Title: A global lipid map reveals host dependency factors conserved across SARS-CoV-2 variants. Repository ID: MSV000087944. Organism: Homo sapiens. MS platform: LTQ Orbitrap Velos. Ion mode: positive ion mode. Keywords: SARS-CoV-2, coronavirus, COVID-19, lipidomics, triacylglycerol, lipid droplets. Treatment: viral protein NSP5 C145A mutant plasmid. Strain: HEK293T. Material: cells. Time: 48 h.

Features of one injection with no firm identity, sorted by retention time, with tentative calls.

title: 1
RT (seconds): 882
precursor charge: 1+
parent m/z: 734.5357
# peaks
#1 311.199 39
#2 339.287 162
#3 575.530 999 C37H69NO3+•
#4 593.480 587 C36H65O6+ (loss of C3H12NO3P)
#5 716.562 47
Result: Tentatively the lipid PS O-33:1 (C39H76NO9P, [M+H]+).

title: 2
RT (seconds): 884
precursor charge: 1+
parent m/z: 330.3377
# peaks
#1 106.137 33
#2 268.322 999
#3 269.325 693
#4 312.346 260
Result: Best ion formula, uncertain: C20H44NO2+. This scan alone may not settle the call.

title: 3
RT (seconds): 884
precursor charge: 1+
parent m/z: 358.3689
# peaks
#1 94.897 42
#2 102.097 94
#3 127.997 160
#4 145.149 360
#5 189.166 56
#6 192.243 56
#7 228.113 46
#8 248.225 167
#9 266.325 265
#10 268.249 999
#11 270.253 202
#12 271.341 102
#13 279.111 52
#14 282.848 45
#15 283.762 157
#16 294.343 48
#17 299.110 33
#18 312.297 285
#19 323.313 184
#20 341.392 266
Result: Best ion formula, uncertain: C22H48NO2+.

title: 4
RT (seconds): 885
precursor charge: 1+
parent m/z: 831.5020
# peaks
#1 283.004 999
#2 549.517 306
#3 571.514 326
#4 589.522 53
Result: Best ion formula, uncertain: C41H77NaO13P+. This scan alone may not settle the call.

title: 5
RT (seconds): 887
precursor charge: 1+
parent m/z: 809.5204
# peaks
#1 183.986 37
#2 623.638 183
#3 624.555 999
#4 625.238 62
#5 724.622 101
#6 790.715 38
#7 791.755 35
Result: Best ion formula, uncertain: C41H78O13P+. Another ion of the same compound would help confirm this.

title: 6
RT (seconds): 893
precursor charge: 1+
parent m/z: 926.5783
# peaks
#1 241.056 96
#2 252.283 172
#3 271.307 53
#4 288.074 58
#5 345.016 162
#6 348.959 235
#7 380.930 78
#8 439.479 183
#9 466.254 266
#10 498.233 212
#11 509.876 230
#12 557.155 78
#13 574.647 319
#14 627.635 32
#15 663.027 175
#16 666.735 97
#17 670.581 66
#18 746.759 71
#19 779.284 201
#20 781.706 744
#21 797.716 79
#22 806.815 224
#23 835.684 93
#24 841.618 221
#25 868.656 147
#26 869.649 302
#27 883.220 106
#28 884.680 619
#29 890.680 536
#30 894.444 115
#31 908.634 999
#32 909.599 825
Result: Best ion formula, uncertain: C49H85NO13P+. This scan alone may not settle the call. Some main peaks are unassigned, so the spectrum may be mixed.

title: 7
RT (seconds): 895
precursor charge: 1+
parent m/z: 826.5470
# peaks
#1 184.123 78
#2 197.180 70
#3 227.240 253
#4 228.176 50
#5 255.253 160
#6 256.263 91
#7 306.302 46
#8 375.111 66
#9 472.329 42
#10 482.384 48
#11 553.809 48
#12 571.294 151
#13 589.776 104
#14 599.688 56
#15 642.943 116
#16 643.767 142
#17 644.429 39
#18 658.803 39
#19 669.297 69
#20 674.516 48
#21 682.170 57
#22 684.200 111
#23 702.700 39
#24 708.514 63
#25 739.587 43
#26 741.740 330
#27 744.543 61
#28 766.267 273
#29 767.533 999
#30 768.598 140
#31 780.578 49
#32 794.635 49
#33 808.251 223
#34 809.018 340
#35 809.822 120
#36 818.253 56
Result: Best ion formula, uncertain: C41H81NO13P+. Another ion of the same compound would help confirm this. Some main peaks are unassigned, so the spectrum may be mixed.

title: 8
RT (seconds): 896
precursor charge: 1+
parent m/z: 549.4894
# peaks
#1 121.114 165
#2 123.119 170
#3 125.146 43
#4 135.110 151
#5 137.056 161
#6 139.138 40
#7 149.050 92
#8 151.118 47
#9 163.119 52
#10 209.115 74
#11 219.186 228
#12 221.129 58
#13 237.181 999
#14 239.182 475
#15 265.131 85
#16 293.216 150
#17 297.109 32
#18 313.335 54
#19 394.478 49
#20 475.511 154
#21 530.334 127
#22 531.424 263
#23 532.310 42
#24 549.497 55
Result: Best ion formula, uncertain: C35H65O4+. This scan alone may not settle the call. Some main peaks are unassigned, so the spectrum may be mixed.

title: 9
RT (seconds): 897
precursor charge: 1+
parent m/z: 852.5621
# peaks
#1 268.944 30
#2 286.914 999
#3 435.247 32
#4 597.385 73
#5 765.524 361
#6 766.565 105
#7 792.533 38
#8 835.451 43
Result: Best ion formula, uncertain: C43H83NO13P+. Another ion of the same compound would help confirm this. Some main peaks are unassigned, so the spectrum may be mixed.

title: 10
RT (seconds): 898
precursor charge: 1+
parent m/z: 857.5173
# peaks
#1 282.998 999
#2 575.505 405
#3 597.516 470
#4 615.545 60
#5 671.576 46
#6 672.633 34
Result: Best ion formula, uncertain: C43H79NaO13P+. This scan alone may not settle the call.

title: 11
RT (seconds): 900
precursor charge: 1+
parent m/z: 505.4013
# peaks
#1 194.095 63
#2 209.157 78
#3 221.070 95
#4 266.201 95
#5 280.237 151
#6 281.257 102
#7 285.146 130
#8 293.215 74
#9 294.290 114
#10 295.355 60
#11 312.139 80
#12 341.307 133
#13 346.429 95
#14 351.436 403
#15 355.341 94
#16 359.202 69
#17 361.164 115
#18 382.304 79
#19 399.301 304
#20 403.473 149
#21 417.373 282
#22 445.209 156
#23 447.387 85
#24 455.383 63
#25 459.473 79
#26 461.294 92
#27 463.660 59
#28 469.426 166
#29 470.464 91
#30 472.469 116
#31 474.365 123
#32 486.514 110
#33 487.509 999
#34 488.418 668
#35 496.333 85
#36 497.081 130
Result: Best ion formula, uncertain: C30H53N2O4+. This scan alone may not settle the call. Some main peaks are unassigned, so the spectrum may be mixed.

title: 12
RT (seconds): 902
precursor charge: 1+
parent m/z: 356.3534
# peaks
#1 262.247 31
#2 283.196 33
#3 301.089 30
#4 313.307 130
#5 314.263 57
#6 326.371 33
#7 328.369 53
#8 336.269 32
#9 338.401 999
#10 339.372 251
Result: Ion formula C22H46NO2+; adduct and structure open. Some main peaks are unassigned, so the spectrum may be mixed.

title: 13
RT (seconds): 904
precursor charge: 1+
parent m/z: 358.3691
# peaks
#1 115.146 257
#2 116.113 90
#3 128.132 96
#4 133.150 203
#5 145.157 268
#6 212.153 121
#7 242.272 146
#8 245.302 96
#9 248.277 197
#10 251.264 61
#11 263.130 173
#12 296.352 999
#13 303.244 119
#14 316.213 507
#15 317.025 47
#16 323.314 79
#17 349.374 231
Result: Best ion formula, uncertain: C22H48NO2+.

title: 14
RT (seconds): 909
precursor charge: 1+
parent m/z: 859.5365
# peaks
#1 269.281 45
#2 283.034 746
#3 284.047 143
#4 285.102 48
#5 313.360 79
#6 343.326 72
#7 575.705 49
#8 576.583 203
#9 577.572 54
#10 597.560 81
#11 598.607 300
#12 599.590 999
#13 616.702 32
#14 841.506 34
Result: Best ion formula, uncertain: C45H80O13P+. This scan alone may not settle the call. Some main peaks are unassigned, so the spectrum may be mixed.

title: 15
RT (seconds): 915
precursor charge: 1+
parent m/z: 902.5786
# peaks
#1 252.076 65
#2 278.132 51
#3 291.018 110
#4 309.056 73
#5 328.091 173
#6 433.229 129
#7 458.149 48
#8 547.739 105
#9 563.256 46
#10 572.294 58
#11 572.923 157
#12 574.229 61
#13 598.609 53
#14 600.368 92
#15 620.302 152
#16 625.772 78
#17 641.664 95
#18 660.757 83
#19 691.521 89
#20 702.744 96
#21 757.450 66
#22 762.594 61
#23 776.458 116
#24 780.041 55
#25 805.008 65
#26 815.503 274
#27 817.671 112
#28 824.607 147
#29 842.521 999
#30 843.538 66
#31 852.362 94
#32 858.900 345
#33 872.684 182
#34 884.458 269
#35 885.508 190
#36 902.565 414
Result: Best ion formula, uncertain: C47H85NO13P+. This scan alone may not settle the call.
